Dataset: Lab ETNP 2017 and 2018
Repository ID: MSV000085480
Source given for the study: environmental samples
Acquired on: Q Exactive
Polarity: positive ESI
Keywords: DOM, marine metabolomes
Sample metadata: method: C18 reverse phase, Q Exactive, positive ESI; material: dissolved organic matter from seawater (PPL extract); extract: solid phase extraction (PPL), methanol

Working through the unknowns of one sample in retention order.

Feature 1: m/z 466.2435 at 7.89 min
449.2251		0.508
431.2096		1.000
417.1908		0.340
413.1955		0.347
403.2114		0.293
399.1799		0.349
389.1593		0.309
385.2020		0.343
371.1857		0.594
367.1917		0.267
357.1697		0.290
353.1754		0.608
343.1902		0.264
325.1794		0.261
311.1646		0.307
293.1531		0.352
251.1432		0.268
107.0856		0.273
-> Peaks explained: 413.1955 C24H29O6+, 399.1799 C23H27O6+, 371.1857 C22H27O5+, 353.1754 C22H25O4+. Ion C24H36NO8+, likely [M+NH4]+ of C24H32O8; structure open.

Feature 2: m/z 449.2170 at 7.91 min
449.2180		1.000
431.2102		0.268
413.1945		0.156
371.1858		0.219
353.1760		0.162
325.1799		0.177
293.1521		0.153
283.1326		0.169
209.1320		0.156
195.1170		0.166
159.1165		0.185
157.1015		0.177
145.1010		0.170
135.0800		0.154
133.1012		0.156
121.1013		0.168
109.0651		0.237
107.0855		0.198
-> Fragment formulas: 371.1858 C22H27O5+, 325.1799 C21H25O3+, 159.1165 C12H15+, 157.1015 C12H13+, 109.0651 C7H9O+, 107.0855 C8H11+. Ion formula probably C24H33O8+.

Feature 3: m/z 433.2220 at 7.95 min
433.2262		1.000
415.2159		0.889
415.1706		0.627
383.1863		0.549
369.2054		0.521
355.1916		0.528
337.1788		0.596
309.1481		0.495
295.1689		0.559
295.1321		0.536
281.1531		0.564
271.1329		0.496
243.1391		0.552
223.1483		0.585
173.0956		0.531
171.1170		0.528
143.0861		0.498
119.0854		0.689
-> Neutral losses: CH2O2 + H2O to 369.2054. Main product ions: 337.1788 C22H25O3+, 281.1531 C19H21O2+, 223.1483 C17H19+, 119.0854 C9H11+. Ion formula probably C24H33O7+.

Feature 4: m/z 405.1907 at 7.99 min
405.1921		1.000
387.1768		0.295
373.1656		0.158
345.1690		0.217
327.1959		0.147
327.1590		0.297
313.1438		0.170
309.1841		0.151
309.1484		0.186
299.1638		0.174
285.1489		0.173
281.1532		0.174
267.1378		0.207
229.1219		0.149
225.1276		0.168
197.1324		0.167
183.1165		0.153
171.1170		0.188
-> Neutral losses: CH4O to 373.1656, C2H4O2 to 345.1690, C6H12O6 to 225.1276. Peaks explained: 345.1690 C20H25O5+, 327.1590 C20H23O4+, 267.1378 C18H19O2+, 171.1170 C13H15+. Ion C22H29O7+, likely [M+H]+ of C22H28O7; structure open. Likely class: Prenol lipids.

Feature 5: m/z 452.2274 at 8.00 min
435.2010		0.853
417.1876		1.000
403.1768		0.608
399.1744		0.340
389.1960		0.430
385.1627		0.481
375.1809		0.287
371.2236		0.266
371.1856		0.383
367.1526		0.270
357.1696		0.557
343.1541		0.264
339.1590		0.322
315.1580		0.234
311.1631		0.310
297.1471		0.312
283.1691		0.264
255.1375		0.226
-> Neutral losses: NH3 to 435.2010. Fragment formulas: 435.2010 C23H31O8+, 403.1768 C22H27O7+, 357.1696 C21H25O5+. Ion C23H34NO8+, likely [M+NH4]+ of C23H30O8; structure open.

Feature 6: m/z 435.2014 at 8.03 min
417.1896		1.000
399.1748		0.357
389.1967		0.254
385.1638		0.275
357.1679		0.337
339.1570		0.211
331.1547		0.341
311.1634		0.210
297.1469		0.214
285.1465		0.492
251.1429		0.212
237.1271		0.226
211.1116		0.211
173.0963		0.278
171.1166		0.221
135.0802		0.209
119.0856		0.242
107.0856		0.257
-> Neutral losses: H2O to 417.1896, CH2O2 to 389.1967. Fragments with one fitting formula: 171.1166 C13H15+, 135.0802 C9H11O+, 119.0856 C9H11+, 107.0856 C8H11+.

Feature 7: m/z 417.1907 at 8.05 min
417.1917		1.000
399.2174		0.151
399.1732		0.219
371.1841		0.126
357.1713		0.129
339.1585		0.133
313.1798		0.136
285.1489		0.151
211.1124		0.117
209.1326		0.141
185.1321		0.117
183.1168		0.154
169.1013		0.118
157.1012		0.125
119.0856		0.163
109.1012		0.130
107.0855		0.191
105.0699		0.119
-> Neutral losses: CH2O2 to 371.1841, C5H8O4 to 285.1489. Main product ions: 119.0856 C9H11+, 107.0855 C8H11+. Ion formula probably C23H29O7+.

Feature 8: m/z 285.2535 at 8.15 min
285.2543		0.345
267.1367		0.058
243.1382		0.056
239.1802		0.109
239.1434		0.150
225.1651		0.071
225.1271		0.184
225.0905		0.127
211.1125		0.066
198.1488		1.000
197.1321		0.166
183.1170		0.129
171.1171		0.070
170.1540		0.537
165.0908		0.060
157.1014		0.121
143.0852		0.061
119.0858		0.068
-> Assigned ions: 198.1488 C11H20NO2+, 170.1540 C10H20NO+, 119.0858 C9H11+. Ion formula probably C16H33N2O2+.

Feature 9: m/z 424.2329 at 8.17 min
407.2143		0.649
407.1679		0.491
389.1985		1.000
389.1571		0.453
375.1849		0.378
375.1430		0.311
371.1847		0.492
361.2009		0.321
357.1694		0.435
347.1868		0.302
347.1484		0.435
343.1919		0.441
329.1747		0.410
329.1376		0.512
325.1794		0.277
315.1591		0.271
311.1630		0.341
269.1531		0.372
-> Peaks explained: 371.1847 C22H27O5+, 357.1694 C21H25O5+, 347.1484 C19H23O6+, 343.1919 C21H27O4+, 329.1747 C20H25O4+, 329.1376 C19H21O5+. Ion C22H34NO7+, likely [M+NH4]+ of C22H30O7; structure open.

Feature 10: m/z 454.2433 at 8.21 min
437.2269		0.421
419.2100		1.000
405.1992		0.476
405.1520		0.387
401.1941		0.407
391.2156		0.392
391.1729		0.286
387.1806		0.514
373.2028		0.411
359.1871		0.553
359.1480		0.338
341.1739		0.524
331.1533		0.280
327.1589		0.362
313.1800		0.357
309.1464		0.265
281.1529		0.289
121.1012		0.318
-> Peaks explained: 387.1806 C22H27O6+, 341.1739 C21H25O4+. Ion C23H36NO8+, likely [M+NH4]+ of C23H32O8; structure open.

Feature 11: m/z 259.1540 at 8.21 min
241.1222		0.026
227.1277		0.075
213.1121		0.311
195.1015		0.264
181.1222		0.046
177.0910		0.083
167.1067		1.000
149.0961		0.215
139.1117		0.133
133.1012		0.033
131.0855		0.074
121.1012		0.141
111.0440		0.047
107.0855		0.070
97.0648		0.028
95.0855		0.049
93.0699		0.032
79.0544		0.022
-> Neutral losses: C2H6O to 213.1121. Assigned ions: 213.1121 C11H17O4+, 195.1015 C11H15O3+, 167.1067 C10H15O2+. [M+H]+ of C13H22O5; a weak lead is dimethyl 4-oxoundecanedioate, COC(=O)CCCCCCC(=O)CCC(=O)OC or something close to it.
Candidates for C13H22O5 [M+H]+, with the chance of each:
  0.14 dimethyl 4-oxoundecanedioate, COC(=O)CCCCCCC(=O)CCC(=O)OC
  0.86 something else

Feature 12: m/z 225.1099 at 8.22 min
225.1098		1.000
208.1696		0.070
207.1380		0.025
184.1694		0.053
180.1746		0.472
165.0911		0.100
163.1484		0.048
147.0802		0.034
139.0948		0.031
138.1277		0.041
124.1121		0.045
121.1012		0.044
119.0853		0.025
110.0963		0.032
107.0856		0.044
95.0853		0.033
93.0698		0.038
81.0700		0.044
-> Fragments: 165.0911 C10H13O2+, 121.1012 C9H13+, 107.0856 C8H11+, 81.0700 C6H9+. Ion C10H18NaO4+, likely [M+Na]+ of C10H18O4; structure open.

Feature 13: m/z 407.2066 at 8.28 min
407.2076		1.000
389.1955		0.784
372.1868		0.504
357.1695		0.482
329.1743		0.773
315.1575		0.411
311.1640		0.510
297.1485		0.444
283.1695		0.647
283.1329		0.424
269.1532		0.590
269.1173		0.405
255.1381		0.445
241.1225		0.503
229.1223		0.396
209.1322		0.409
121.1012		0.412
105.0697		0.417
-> Neutral losses: H2O to 389.1955. Assigned ions: 389.1955 C22H29O6+, 329.1743 C20H25O4+. Ion C22H31O7+, likely [M+H]+ of C22H30O7; structure open. Likely class: Prenol lipids.

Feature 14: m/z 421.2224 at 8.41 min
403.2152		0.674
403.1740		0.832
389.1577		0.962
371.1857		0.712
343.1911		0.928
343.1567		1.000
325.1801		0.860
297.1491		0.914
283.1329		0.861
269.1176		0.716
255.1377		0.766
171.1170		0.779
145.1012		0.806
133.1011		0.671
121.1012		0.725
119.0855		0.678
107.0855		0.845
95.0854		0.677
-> Ion formula probably C23H33O7+.
Candidates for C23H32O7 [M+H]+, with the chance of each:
  0.19 CC12CCC3C(CCC4(O)CC(O)CCC34C(=O)O)C1(O)CCC2C1=CC(=O)OC1
  0.81 something else

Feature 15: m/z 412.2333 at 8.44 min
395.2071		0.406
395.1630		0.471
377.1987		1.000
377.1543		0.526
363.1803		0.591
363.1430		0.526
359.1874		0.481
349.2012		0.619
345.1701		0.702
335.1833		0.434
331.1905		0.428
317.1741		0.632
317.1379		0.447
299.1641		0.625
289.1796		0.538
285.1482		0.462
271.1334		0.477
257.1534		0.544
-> Neutral losses: NH3 to 395.2071. Main product ions: 345.1701 C20H25O5+, 317.1741 C19H25O4+. Ion C21H34NO7+, likely [M+NH4]+ of C21H30O7; structure open.

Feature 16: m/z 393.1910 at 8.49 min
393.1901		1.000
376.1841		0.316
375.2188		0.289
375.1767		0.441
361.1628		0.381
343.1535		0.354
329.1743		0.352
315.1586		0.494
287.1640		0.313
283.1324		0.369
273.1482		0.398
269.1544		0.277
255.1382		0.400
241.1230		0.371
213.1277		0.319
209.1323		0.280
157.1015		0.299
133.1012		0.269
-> Neutral losses: CH2O2 + H2O to 329.1743, C6H12O6 to 213.1277. Fragments: 343.1535 C20H23O5+, 315.1586 C19H23O4+, 283.1324 C18H19O3+, 273.1482 C17H21O3+, 255.1382 C17H19O2+, 241.1230 C16H17O2+. Ion C21H29O7+, likely [M+H]+ of C21H28O7; structure open.

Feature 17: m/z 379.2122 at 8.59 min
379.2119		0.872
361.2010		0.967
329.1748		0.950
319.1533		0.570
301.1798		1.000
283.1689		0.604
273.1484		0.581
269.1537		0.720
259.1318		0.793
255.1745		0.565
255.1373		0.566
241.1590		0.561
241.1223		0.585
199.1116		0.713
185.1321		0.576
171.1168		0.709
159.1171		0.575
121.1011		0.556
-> Neutral losses: H2O to 361.2010. Assigned ions: 361.2010 C21H29O5+, 329.1748 C20H25O4+, 301.1798 C19H25O3+, 269.1537 C18H21O2+, 199.1116 C14H15O+, 171.1168 C13H15+. Ion C21H31O6+, likely [M+H]+ of C21H30O6; structure open.

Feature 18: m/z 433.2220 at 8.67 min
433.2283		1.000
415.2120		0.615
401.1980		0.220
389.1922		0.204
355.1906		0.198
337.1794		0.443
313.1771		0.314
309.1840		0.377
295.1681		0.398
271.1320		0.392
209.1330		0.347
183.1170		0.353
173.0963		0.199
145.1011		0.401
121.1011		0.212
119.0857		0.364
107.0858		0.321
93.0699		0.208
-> Neutral losses: H2O to 415.2120. Fragment formulas: 415.2120 C24H31O6+, 337.1794 C22H25O3+, 309.1840 C21H25O2+, 271.1320 C17H19O3+, 145.1011 C11H13+, 119.0857 C9H11+. Ion C24H33O7+, likely [M+H]+ of C24H32O7; structure open.
Candidates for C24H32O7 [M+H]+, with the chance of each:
  0.19 Chrolactomycin, C=C1C(=O)C2(OC)C(=O)OC34CC(C)C(C(=O)O)=CC3CCCC(C)CC(C)C1OC24
  0.81 something else

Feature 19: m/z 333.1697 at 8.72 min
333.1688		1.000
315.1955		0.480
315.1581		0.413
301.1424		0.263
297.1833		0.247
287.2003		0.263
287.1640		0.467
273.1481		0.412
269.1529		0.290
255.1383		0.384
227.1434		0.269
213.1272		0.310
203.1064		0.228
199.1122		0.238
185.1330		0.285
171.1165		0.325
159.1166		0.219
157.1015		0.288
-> Neutral losses: H2O to 315.1581, CH2O2 to 287.1640, C2H4O2 to 273.1481, C6H10O5 to 171.1165. Main product ions: 315.1581 C19H23O4+, 287.1640 C18H23O3+, 273.1481 C17H21O3+, 255.1383 C17H19O2+, 213.1272 C15H17O+, 171.1165 C13H15+. Composition C19H25O5+; not identified further.

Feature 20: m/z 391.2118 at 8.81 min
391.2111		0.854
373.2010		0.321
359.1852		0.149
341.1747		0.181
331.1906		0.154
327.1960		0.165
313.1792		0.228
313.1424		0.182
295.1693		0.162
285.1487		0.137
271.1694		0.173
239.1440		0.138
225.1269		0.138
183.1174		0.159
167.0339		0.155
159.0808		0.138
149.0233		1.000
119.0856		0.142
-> Neutral losses: H2O to 373.2010, CH4O to 359.1852, C2H4O2 to 331.1906, CH2O2 + H2O to 327.1960. Composition C22H31O6+; not identified further. This scan alone may not settle the call.

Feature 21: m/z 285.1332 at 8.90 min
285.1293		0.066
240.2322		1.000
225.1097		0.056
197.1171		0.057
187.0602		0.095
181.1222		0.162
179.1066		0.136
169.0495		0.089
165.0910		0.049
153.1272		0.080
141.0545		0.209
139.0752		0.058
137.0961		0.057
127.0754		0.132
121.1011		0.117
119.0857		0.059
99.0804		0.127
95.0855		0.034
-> Fragment formulas: 181.1222 C11H17O2+, 141.0545 C7H9O3+. Ion C14H21O6+, likely [M+H]+ of C14H20O6; structure open.

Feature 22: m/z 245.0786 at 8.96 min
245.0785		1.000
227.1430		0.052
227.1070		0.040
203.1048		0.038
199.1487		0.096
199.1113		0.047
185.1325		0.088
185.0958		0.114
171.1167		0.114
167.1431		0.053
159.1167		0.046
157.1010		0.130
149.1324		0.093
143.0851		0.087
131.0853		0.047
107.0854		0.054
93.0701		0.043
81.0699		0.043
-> Peaks explained: 143.0851 C11H11+, 131.0853 C10H11+, 107.0854 C8H11+, 93.0701 C7H9+. Ion formula probably C12H14NaO4+.

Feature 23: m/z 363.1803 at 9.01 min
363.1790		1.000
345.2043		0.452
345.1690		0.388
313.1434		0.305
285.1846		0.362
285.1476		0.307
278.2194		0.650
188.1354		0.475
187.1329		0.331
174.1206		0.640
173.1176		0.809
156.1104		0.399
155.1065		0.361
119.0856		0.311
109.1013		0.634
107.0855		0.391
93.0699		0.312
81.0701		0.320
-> Neutral losses: H2O to 345.1690. Ion C20H27O6+, likely [M+H]+ of C20H26O6; structure open.

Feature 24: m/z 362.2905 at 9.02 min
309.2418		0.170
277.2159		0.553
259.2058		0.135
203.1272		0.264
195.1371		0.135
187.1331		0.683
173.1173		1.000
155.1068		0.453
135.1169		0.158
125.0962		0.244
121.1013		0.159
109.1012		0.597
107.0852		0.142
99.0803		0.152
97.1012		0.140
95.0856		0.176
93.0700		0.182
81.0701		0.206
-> Main product ions: 277.2159 C18H29O2+, 203.1272 C10H19O4+, 187.1331 C10H19O3+, 173.1173 C9H17O3+, 155.1068 C9H15O2+, 109.1012 C8H13+. Ion C19H40NO5+, likely [M+NH4]+ of C19H36O5; structure open. Likely class: Fatty Acyls.

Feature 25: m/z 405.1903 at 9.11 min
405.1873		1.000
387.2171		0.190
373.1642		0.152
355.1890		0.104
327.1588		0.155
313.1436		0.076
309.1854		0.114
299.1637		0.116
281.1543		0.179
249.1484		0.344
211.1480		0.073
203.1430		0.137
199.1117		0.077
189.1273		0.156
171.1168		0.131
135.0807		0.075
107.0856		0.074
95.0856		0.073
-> Neutral losses: CH4O to 373.1642. Fragments with one fitting formula: 171.1168 C13H15+, 135.0807 C9H11O+, 107.0856 C8H11+, 95.0856 C7H11+.
